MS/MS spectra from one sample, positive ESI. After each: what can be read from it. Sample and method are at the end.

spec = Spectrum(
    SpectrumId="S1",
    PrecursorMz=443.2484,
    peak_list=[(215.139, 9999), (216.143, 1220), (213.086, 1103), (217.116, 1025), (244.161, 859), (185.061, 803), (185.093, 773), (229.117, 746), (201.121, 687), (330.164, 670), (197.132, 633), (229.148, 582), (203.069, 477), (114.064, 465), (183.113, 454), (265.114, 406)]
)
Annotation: Peaks explained: 215.139 C10H19N2O3+, 213.086 C9H13N2O4+. Best ion formula, uncertain: C20H35N4O7+. Retention 2.5 min.

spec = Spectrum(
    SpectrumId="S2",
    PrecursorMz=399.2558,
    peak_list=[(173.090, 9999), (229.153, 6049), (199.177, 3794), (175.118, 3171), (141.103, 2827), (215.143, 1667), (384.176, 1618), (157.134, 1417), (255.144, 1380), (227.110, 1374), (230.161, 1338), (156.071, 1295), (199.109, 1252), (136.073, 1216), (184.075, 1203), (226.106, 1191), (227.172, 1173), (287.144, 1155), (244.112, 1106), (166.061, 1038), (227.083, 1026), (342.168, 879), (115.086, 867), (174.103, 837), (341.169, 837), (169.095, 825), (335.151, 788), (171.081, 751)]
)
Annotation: Fragments with one fitting formula: 115.086 C5H11N2O+. Retention 2.6 min.

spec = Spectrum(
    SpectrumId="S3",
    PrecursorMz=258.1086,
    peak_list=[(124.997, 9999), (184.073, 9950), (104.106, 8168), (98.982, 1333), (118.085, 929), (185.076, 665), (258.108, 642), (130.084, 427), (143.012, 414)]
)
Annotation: Composition C8H21NO6P+; not identified further. A better scan would help confirm this. Retention 0.3 min.

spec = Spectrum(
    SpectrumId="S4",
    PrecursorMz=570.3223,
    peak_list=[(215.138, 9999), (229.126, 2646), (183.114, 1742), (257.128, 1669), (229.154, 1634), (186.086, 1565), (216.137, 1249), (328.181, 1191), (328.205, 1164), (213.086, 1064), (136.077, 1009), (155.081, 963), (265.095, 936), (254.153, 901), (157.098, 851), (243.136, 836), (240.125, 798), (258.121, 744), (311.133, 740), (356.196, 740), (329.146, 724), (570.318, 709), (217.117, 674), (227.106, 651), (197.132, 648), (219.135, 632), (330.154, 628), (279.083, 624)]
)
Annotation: Best ion formula, uncertain: C25H44N7O8+. A better scan would help confirm this. Retention 2.5 min.

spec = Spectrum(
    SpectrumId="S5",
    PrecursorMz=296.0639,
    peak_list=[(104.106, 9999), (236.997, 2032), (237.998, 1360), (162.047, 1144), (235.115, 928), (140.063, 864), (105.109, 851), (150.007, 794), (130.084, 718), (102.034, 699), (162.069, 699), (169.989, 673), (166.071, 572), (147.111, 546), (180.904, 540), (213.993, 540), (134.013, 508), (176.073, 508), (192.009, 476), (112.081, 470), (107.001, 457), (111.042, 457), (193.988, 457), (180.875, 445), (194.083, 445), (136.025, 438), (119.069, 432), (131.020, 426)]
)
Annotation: [M+K]+ of C8H20NO6P, probably Glycero-3-phosphocholine, C[N+](C)(C)CCOP(=O)([O-])OCC(O)CO. Likely class: Glycerophospholipids. A better scan would help confirm this. Retention 0.2 min.
Chance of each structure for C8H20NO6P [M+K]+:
Glycero-3-phosphocholine, C[N+](C)(C)CCOP(=O)([O-])OCC(O)CO, p=0.88
something else, p=0.12

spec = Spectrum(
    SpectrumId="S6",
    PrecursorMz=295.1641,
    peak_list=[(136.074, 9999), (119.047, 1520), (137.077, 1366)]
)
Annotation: Composition C15H23N2O4+; not identified further. A better scan would help confirm this. Retention 1.6 min.

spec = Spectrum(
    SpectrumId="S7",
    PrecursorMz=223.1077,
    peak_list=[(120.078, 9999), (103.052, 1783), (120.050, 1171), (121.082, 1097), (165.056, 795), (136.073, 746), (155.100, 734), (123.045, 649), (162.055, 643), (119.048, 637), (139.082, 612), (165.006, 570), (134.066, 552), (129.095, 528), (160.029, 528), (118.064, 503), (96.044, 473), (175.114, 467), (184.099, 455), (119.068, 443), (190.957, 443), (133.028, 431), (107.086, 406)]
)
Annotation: Likely formula C11H14N2O3 ([M+H]+, ion C11H15N2O3+). Likely class: Carboxylic acids and derivatives. Retention 0.9 min.
Chance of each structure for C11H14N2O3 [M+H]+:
Glycyl-phenylalanine, NCC(=O)NC(Cc1ccccc1)C(=O)O, p=0.14
something else, p=0.86

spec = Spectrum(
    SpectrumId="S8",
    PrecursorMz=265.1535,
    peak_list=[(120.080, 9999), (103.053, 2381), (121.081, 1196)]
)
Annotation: Tentatively Phenylalanylvaline, CC(C)C(NC(=O)C(N)Cc1ccccc1)C(=O)O or a related isomer (C14H20N2O3, [M+H]+). A better scan would help confirm this. Retention 1.2 min.
Chance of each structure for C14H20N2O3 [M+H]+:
Phenylalanylvaline, CC(C)C(NC(=O)C(N)Cc1ccccc1)C(=O)O, p=0.13
something else, p=0.87

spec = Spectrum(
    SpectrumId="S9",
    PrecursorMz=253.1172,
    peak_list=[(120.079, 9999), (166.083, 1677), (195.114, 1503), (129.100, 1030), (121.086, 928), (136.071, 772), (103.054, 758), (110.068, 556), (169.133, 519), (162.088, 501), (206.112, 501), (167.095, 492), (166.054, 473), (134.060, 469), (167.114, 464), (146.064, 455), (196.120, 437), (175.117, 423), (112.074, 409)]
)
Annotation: Likely formula C12H16N2O4 ([M+H]+, ion C12H17N2O4+). Likely class: Carboxylic acids and derivatives. Retention 0.8 min.

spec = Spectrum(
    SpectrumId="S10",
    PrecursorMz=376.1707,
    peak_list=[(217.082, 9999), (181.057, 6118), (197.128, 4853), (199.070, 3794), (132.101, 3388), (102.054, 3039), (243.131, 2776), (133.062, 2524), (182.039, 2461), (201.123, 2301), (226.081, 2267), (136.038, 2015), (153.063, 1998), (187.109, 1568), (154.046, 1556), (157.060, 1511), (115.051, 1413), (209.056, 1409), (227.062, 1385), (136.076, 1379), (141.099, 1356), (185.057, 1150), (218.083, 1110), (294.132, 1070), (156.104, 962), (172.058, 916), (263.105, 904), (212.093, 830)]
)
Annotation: Fragments: 217.082 C8H13N2O5+, 197.128 C10H17N2O2+. Best ion formula, uncertain: C15H26N3O8+. Retention 0.9 min.
Chance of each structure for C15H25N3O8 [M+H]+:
Asp-Glu-Leu, CC(C)CC(NC(=O)C(CCC(=O)O)NC(=O)C(N)CC(=O)O)C(=O)O, p=0.16
Glu-Asp-Leu, CC(C)CC(NC(=O)C(CC(=O)O)NC(=O)C(N)CCC(=O)O)C(=O)O, p=0.10
Asp-Glu-Ile, CCC(C)C(NC(=O)C(CCC(=O)O)NC(=O)C(N)CC(=O)O)C(=O)O, p=0.07
something else, p=0.67

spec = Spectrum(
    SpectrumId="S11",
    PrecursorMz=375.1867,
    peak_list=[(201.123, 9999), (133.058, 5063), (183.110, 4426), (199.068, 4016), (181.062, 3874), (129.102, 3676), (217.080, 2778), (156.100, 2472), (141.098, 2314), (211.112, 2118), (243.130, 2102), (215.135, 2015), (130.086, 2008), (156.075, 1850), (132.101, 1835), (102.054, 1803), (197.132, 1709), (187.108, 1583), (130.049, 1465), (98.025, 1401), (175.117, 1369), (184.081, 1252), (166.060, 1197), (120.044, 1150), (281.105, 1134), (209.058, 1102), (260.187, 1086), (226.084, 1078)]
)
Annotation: Fragments with one fitting formula: 130.086 C6H12NO2+, 102.054 C4H8NO2+. Retention 0.7 min.

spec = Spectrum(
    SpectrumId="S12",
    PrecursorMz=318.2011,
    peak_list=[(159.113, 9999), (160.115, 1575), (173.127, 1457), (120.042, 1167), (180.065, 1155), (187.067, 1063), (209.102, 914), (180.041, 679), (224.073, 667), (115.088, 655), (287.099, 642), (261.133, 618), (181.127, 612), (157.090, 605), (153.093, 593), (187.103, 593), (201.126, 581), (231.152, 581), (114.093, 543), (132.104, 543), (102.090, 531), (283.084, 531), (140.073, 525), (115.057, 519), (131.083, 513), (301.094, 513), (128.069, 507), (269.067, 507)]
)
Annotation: Likely formula C14H27N3O5 ([M+H]+, ion C14H28N3O5+). Likely class: Carboxylic acids and derivatives. Retention 2.3 min.
Chance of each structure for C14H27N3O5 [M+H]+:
Ser-Val-Leu, CC(C)CC(NC(=O)C(NC(=O)C(N)CO)C(C)C)C(=O)O, p=0.15
Ser-Val-Ile, CCC(C)C(NC(=O)C(NC(=O)C(N)CO)C(C)C)C(=O)O, p=0.07
something else, p=0.78

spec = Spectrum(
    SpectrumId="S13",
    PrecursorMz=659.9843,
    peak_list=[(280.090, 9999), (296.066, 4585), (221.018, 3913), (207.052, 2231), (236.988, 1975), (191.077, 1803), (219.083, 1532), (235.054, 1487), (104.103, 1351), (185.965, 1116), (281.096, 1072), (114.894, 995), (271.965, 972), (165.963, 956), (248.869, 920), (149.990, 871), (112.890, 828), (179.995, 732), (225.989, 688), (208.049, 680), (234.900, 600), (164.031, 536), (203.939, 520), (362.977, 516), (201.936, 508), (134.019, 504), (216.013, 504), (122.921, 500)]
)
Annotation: Likely inorganic or metal-containing ion. A better scan would help confirm this. Retention 0.2 min.

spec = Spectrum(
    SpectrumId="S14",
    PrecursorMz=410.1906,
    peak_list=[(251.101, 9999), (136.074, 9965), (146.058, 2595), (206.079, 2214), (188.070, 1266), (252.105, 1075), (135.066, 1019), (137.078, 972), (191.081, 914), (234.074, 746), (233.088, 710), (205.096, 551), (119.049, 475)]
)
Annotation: Fragment formulas: 251.101 C12H15N2O4+, 136.074 C8H10NO+. Likely formula C19H27N3O7 ([M+H]+, ion C19H28N3O7+). Likely class: Polypeptides. Retention 2.7 min.
Chance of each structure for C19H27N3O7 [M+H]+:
Asp-Tyr-Ile, CCC(C)C(NC(=O)C(Cc1ccc(O)cc1)NC(=O)C(N)CC(=O)O)C(=O)O, p=0.10
Asp-Tyr-Leu, CC(C)CC(NC(=O)C(Cc1ccc(O)cc1)NC(=O)C(N)CC(=O)O)C(=O)O, p=0.09
something else, p=0.81

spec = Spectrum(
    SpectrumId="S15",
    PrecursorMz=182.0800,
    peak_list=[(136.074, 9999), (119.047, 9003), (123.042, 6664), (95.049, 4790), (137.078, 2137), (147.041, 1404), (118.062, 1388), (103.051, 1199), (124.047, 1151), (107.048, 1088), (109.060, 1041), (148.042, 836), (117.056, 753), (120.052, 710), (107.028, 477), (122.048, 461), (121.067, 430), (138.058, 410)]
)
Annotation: Mass differences fit CH2O2 to 136.074, C2H5NO2 to 107.048. Likely formula C9H11NO3 ([M+H]+, ion C9H12NO3+). A better scan would help confirm this. Retention 0.4 min.
Chance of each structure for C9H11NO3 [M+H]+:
Tyrosine, NC(Cc1ccc(O)cc1)C(=O)O, p=0.25
o-Tyrosine, NC(Cc1ccccc1O)C(=O)O, p=0.06
3-Hydroxyphenylalanine, NC(Cc1cccc(O)c1)C(=O)O, p=0.03
something else, p=0.66

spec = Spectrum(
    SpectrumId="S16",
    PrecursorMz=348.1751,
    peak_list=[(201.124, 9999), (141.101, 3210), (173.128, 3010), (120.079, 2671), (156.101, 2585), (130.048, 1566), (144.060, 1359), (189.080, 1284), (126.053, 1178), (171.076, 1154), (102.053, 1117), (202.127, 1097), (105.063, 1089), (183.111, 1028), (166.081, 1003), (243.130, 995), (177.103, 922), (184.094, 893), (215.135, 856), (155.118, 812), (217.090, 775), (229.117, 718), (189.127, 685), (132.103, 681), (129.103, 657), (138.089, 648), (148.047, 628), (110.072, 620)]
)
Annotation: Best ion formula, uncertain: C14H26N3O7+. Retention 0.6 min.

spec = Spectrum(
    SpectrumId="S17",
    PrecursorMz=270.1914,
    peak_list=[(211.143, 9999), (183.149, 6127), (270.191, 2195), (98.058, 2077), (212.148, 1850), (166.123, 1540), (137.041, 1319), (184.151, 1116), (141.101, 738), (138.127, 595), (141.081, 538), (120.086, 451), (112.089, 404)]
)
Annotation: Tentatively cyclo(L-Leu-Arg), CC(C)CC1NC(=O)C(CCCNC(=N)N)NC1=O or a related isomer (C12H23N5O2, [M+H]+). Likely class: Carboxylic acids and derivatives. Retention 0.9 min.
Chance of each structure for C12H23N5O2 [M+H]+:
cyclo(L-Leu-Arg), CC(C)CC1NC(=O)C(CCCNC(=N)N)NC1=O, p=0.60
CCC(C)C1NC(=O)C(CCCNC(=N)N)NC1=O (in silico), p=0.05
something else, p=0.35

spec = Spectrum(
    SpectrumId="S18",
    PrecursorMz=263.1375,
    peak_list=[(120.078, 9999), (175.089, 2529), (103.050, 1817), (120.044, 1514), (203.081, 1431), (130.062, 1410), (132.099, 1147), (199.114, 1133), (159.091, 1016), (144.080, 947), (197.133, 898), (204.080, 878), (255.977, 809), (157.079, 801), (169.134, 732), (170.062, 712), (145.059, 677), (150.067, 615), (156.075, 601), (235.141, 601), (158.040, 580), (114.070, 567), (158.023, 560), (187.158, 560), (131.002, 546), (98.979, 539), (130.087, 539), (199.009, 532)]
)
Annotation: Assigned ions: 203.081 C11H11N2O2+, 159.091 C10H11N2+, 120.044 C7H6NO+, 103.050 C3H7N2O2+. Best ion formula, uncertain: C14H19N2O3+. Likely class: Carboxylic acids and derivatives. Retention 1.2 min.

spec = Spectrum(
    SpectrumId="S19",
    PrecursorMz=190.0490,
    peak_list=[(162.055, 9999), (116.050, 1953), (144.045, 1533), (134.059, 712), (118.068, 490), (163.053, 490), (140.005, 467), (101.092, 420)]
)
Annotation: Mass differences fit CO to 162.055, CH2O2 to 144.045. Likely formula C10H7NO3 ([M+H]+, ion C10H8NO3+). A better scan would help confirm this. Retention 1.5 min.
Chance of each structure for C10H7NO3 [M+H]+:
Kynurenic acid, O=C(O)c1cc(=O)c2ccccc2[nH]1, p=0.25
8-hydroxy-2-quinolinecarboxylic acid, O=C(O)c1ccc2cccc(O)c2n1, p=0.07
something else, p=0.68

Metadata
Source given for the study: animalia
MS platform: maXis
Preparation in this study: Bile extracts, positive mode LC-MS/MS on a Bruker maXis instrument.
Material: bile
Method: positive mode LC-MS/MS, maXis
Project: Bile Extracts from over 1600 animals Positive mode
